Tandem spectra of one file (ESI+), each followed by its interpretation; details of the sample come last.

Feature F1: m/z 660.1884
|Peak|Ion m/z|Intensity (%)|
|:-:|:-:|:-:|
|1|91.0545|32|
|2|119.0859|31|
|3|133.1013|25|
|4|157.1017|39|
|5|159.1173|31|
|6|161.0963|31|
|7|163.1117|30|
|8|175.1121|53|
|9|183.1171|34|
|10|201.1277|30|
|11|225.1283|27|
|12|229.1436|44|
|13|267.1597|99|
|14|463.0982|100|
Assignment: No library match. Formula candidates: C38H30NO10+ 0.16. Small ions: 163.1117 C11H15O+, 159.1173 C12H15+, 157.1017 C12H13+, 133.1013 C10H13+, 119.0859 C9H11+, 91.0545 C7H7+. Often a marker: 91.0545 (benzyl or tropylium); isomers are possible. tR 444 s.

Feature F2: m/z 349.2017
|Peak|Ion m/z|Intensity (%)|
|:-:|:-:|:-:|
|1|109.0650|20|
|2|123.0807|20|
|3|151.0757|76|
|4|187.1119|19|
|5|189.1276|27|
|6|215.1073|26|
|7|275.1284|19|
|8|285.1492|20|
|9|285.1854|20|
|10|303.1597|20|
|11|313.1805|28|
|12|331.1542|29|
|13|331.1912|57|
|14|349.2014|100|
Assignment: Likely formula C20H28O5 ([M+H]+, ion C20H29O5+). tR 448 s.
Annotated peaks: 349.2014: precursor; 331.1912: C20H27O4+ (H2O lost); 313.1805: C20H25O3+ (2 H2O lost); 303.1597: C18H23O4+ (C2H6O lost); 285.1854: C19H25O2+ (CH2O2 + H2O lost); 285.1492: C18H21O3+ (C2H8O2 lost); 275.1284: C16H19O4+ (C4H10O lost); 215.1073: C14H15O2+ (C6H14O3 lost); 189.1276: C13H17O+ (C7H12O4 lost); 187.1119: C13H15O+ (C7H14O4 lost); 151.0757: C9H11O2+ (C11H18O3 lost); 123.0807: C8H11O+; 109.0650: C7H9O+

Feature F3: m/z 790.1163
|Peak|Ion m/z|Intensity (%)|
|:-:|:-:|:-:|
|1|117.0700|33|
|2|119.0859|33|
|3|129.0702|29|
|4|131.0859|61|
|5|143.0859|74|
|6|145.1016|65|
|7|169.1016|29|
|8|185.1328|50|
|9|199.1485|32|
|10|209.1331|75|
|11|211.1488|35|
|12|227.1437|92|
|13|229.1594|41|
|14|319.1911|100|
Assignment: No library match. No formula scored well. Small ions: 169.1016 C13H13+, 145.1016 C11H13+, 143.0859 C11H11+, 131.0859 C10H11+, 129.0702 C10H9+, 119.0859 C9H11+, 117.0700 C9H9+. tR 455 s.

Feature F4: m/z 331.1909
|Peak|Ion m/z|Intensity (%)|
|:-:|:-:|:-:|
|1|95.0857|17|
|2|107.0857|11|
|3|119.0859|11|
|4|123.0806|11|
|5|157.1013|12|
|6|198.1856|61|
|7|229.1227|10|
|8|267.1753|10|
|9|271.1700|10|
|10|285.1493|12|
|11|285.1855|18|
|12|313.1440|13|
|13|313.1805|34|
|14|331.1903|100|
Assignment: Composition C20H27O4+; not identified further. tR 457 s.
Annotated peaks: 331.1903: precursor; 313.1805: C20H25O3+ (H2O lost); 285.1855: C19H25O2+ (CH2O2 lost); 285.1493: C18H21O3+ (C2H6O lost); 271.1700: C18H23O2+ (C2H4O2 lost); 267.1753: C19H23O+ (CH2O2 + H2O lost); 229.1227: C15H17O2+ (C5H10O2 lost); 157.1013: C12H13+ (C8H14O4 lost); 123.0806: C8H11O+; 119.0859: C9H11+; 107.0857: C8H11+; 95.0857: C7H11+

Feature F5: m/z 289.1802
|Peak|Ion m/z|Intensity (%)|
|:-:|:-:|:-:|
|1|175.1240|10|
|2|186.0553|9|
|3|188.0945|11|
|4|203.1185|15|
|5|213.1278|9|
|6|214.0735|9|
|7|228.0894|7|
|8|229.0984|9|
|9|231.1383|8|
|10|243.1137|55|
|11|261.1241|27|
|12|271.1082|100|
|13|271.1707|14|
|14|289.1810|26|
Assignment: Ion formula probably C18H25O3+. tR 458 s.

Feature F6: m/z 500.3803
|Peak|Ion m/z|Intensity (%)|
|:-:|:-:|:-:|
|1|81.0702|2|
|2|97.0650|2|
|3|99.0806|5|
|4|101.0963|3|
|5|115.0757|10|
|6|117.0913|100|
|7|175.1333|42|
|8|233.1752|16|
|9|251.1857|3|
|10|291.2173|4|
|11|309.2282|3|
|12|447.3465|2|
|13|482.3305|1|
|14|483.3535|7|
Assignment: [M+NH4]+ of C24H50O9, probably PPG (8), CC(O)COC(C)COC(C)COC(C)COC(C)COC(C)COC(C)COC(C)CO. Class: Organooxygen compounds. tR 461 s.
Possible structures for C24H50O9 [M+NH4]+ (probability): PPG (8), CC(O)COC(C)COC(C)COC(C)COC(C)COC(C)COC(C)COC(C)CO (77%); OCCCOCCCOCCCOCCCOCCCOCCCOCCCOCCCO (5%); CC(O)COC(C)COC(C)COC(C)COCC(C)OCC(C)OCC(C)OCC(C)O (4%); something else (14%)
Annotated peaks: 483.3535: C24H51O9+ (NH3 lost); 233.1752: C12H25O4+; 175.1333: C9H19O3+; 117.0913: C6H13O2+; 115.0757: C6H11O2+; 99.0806: C6H11O+

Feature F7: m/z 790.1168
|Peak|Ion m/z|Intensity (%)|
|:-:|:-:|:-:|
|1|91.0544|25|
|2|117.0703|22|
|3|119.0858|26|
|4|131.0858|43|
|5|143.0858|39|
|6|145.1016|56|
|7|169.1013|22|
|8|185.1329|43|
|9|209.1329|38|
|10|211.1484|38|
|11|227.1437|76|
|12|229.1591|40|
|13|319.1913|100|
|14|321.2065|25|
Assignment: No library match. No formula scored well. Small ions: 169.1013 C13H13+, 145.1016 C11H13+, 143.0858 C11H11+, 131.0858 C10H11+, 119.0858 C9H11+, 117.0703 C9H9+, 91.0544 C7H7+. Often a marker: 91.0544 (benzyl or tropylium); isomers are possible. tR 462 s.

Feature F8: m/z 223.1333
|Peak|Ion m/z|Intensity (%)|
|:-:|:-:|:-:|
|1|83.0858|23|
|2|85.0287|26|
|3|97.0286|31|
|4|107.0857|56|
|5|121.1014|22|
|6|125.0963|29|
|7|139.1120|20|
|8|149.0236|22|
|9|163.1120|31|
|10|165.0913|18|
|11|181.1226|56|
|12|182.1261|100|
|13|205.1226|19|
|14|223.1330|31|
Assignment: Composition C13H19O3+; not identified further. tR 471 s.
Annotated peaks: 223.1330: precursor; 205.1226: C13H17O2+ (H2O lost); 181.1226: C11H17O2+ (C2H2O lost); 165.0913: C10H13O2+ (C3H6O lost); 163.1120: C11H15O+ (C2H4O2 lost); 139.1120: C9H15O+ (C4H4O2 lost); 125.0963: C8H13O+ (C5H6O2 lost); 121.1014: C9H13+ (C4H6O3 lost); 107.0857: C8H11+ (C5H8O3 lost); 97.0286: C5H5O2+ (C8H14O lost); 85.0287: C4H5O2+ (C9H14O lost); 83.0858: C6H11+ (C7H8O3 lost)

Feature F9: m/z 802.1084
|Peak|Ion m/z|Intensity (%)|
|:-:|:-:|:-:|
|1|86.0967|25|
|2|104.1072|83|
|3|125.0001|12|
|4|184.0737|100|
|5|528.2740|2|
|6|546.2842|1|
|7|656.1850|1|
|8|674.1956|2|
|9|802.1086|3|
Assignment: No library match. No formula scored well. Small ions: 104.1072 C5H14NO+, 86.0967 C5H12N+. Often a marker: 104.1072 (choline); isomers are possible. tR 472 s.

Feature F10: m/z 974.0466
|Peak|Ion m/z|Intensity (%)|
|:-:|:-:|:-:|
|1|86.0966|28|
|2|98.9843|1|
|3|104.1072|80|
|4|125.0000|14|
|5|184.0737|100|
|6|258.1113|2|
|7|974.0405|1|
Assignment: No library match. No formula scored well. Small ions: 104.1072 C5H14NO+, 86.0966 C5H12N+. Often a marker: 104.1072 (choline); isomers are possible. tR 495 s.

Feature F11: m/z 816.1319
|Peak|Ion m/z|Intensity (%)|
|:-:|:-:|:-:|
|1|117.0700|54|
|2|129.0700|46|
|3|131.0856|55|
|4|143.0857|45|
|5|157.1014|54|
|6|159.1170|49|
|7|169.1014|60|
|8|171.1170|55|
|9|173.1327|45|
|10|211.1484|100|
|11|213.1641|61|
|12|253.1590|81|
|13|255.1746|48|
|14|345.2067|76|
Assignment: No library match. No formula scored well. Small ions: 173.1327 C13H17+, 171.1170 C13H15+, 169.1014 C13H13+, 159.1170 C12H15+, 157.1014 C12H13+, 143.0857 C11H11+, 131.0856 C10H11+, 129.0700 C10H9+, 117.0700 C9H9+. tR 496 s.

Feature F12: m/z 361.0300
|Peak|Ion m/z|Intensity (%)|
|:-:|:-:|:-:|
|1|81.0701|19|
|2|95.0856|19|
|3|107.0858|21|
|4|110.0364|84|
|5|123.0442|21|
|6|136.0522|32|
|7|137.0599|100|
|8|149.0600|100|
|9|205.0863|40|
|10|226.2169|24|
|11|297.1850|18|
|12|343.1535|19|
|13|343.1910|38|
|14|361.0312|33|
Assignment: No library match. No formula scored well. Small ions: 137.0599 C8H9O2+, 123.0442 C7H7O2+, 107.0858 C8H11+, 95.0856 C7H11+, 81.0701 C6H9+. tR 498 s.

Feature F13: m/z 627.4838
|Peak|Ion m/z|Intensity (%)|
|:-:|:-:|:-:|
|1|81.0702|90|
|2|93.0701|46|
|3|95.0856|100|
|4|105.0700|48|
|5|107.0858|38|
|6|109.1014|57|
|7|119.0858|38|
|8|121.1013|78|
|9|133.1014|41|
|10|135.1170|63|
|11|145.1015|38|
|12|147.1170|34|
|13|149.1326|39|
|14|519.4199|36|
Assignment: Likely formula C36H66O8 ([M+H]+, ion C36H67O8+). tR 500 s.
Annotated peaks: 149.1326: C11H17+; 147.1170: C11H15+; 145.1015: C11H13+; 135.1170: C10H15+; 133.1014: C10H13+; 121.1013: C9H13+; 119.0858: C9H11+; 109.1014: C8H13+; 107.0858: C8H11+; 105.0700: C8H9+; 95.0856: C7H11+; 93.0701: C7H9+; 81.0702: C6H9+

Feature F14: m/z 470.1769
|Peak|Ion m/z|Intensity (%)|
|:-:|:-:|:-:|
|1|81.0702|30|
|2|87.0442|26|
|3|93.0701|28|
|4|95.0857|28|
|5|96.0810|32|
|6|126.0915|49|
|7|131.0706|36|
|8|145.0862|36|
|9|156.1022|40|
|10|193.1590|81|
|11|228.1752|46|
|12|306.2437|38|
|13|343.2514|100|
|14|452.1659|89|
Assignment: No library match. Formula candidates: C23H33ClNO5S+ 0.22. Neutral losses: H2O to 452.1659. Small ions: 156.1022 C8H14NO2+, 145.0862 C7H13O3+, 131.0706 C6H11O3+, 126.0915 C7H12NO+, 96.0810 C6H10N+, 95.0857 C7H11+, 93.0701 C7H9+, 87.0442 C4H7O2+, 81.0702 C6H9+. tR 503 s.

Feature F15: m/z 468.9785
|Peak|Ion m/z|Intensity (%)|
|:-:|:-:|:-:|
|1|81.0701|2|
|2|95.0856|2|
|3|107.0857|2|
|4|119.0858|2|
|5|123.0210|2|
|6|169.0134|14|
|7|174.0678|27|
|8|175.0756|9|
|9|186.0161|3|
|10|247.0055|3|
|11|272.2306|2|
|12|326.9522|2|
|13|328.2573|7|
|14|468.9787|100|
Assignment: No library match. No formula scored well. Small ions: 119.0858 C9H11+, 107.0857 C8H11+, 95.0856 C7H11+, 81.0701 C6H9+. tR 506 s.

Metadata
Source given for the study: environmental samples
MS platform: Q Exactive
Study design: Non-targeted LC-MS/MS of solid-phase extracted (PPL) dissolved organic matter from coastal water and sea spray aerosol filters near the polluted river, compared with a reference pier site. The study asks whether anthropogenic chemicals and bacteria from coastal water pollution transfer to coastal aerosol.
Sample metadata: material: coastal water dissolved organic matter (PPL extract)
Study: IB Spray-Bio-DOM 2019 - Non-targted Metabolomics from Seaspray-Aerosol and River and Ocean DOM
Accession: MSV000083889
